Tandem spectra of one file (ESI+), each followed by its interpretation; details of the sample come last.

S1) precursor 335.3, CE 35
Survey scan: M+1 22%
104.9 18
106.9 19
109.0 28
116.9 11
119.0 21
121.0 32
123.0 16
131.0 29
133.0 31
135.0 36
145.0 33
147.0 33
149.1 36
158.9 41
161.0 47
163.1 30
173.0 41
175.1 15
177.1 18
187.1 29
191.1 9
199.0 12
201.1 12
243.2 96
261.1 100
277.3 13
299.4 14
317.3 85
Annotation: Best ion formula, uncertain: C21H35O3+. The call may need more than this one scan. It comes off at 95.3 min.

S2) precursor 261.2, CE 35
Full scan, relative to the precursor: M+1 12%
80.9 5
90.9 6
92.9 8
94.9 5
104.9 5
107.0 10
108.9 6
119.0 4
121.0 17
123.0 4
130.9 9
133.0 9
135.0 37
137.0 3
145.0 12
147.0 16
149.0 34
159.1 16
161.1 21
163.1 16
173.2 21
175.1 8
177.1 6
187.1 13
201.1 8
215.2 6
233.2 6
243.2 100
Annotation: Best ion formula, uncertain: C18H29O+. The call may need more than this one scan. It comes off at 95.4 min.

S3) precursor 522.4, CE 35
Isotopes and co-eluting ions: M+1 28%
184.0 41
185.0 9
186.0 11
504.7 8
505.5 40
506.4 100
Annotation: Best ion formula, uncertain: C26H53NO7P+. The call may need more than this one scan. It comes off at 95.5 min.

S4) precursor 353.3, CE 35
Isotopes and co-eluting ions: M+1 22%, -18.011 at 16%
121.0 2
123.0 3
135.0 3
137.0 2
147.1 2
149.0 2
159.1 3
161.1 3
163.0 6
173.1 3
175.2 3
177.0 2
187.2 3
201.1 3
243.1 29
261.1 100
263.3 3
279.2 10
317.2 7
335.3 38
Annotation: Best ion formula, uncertain: C21H37O4+. The call may need more than this one scan. It comes off at 95.5 min.

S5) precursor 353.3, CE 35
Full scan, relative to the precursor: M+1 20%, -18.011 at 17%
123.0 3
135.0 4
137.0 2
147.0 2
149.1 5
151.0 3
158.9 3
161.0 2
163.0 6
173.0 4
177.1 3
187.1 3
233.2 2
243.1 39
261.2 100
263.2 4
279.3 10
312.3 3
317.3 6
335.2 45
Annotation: Best ion formula, uncertain: C21H37O4+. The call may need more than this one scan. It comes off at 95.6 min.

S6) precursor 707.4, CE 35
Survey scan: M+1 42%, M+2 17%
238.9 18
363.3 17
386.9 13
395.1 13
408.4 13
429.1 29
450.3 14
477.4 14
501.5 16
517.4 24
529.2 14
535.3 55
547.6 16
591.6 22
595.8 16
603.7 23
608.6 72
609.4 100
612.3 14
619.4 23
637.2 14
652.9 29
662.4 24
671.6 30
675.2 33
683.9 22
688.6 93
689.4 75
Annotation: Best ion formula, uncertain: C37H51N6O8+. The call may need more than this one scan. It comes off at 95.7 min.

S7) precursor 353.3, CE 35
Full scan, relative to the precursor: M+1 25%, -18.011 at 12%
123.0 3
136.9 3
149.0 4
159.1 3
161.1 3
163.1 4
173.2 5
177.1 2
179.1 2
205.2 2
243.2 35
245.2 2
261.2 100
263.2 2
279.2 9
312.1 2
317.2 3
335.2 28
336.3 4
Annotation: Best ion formula, uncertain: C21H37O4+. The call may need more than this one scan. It comes off at 96.1 min.

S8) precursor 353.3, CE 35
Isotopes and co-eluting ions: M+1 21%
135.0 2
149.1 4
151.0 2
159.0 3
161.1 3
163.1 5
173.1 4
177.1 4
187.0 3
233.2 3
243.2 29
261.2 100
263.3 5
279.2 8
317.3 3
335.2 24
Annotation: Best ion formula, uncertain: C21H37O4+. The call may need more than this one scan. It comes off at 96.1 min.

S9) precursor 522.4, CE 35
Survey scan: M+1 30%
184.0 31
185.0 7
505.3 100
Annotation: Best ion formula, uncertain: C26H53NO7P+. The call may need more than this one scan. It comes off at 96.2 min.

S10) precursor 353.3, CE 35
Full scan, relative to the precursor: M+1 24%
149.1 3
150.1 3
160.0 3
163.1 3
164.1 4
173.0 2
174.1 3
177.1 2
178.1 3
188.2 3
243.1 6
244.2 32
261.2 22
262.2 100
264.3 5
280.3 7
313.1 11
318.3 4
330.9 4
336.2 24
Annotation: A weak lead: MG 18:3, C21H36O4, [M+H]+. The call may need more than this one scan. It comes off at 96.3 min.

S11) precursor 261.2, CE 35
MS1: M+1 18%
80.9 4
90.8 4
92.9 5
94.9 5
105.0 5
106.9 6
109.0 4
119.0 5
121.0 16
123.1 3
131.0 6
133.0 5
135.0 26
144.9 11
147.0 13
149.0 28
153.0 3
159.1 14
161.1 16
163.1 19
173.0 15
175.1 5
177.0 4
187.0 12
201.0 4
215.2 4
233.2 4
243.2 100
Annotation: Best ion formula, uncertain: C18H29O+. The call may need more than this one scan. It comes off at 96.3 min.

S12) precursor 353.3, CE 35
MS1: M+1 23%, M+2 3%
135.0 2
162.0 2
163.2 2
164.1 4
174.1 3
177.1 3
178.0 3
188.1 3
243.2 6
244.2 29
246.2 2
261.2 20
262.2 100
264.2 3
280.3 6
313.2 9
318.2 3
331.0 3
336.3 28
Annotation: A weak lead: MG 18:3, C21H36O4, [M+H]+. The call may need more than this one scan. It comes off at 96.3 min.

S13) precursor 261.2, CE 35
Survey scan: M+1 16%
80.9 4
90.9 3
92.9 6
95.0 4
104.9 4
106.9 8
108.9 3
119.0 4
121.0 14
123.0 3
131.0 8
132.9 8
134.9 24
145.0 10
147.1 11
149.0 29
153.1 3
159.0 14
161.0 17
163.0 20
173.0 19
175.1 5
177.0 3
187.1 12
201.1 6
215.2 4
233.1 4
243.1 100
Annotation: Best ion formula, uncertain: C18H29O+. The call may need more than this one scan. It comes off at 96.3 min.

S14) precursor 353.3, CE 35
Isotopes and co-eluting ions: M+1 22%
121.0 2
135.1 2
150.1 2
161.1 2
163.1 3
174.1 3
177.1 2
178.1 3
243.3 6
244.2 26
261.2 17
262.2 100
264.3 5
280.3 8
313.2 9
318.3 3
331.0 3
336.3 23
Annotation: Best ion formula, uncertain: C21H37O4+. The call may need more than this one scan. It comes off at 96.4 min.

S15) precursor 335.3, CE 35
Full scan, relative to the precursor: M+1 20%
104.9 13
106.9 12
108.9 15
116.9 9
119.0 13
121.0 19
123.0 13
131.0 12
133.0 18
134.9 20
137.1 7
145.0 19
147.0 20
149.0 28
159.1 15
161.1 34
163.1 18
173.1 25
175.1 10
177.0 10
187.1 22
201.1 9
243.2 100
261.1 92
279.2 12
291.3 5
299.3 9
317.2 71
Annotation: Best ion formula, uncertain: C21H35O3+. The call may need more than this one scan. It comes off at 96.5 min.

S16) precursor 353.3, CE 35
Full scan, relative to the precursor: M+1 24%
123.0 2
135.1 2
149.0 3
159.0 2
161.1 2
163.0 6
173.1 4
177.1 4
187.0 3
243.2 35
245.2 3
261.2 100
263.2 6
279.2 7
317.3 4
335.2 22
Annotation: Best ion formula, uncertain: C21H37O4+. The call may need more than this one scan. It comes off at 96.6 min.

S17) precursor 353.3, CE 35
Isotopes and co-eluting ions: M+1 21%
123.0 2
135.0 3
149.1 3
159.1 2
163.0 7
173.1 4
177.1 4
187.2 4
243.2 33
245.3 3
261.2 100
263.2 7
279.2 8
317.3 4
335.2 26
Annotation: Best ion formula, uncertain: C21H37O4+. The call may need more than this one scan. It comes off at 96.7 min.

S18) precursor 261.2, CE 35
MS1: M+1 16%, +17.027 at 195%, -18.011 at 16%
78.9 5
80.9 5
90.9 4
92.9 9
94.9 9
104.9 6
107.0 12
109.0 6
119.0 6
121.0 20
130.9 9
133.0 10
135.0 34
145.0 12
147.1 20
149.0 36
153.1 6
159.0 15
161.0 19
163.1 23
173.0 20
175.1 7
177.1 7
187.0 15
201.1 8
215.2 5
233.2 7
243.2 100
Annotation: Best ion formula, uncertain: C18H29O+. The call may need more than this one scan. It comes off at 96.8 min.

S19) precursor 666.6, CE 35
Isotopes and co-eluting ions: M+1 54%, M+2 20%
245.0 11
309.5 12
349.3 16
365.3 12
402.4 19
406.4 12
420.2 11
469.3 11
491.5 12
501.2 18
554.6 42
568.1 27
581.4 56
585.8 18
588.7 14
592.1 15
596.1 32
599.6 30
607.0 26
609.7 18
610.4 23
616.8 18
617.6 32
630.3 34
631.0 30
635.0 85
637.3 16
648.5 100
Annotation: Best ion formula, uncertain: C41H80NO5+. The call may need more than this one scan. It comes off at 97.2 min.

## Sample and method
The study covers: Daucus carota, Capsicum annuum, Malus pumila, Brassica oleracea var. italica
Acquired on: LTQ-FT (Thermo Fisher Scientific)
Sample: tissue: stalk and floret; organism: Brassica oleracea var. italica; isolate: KDRI2022_SE62_KP002
Data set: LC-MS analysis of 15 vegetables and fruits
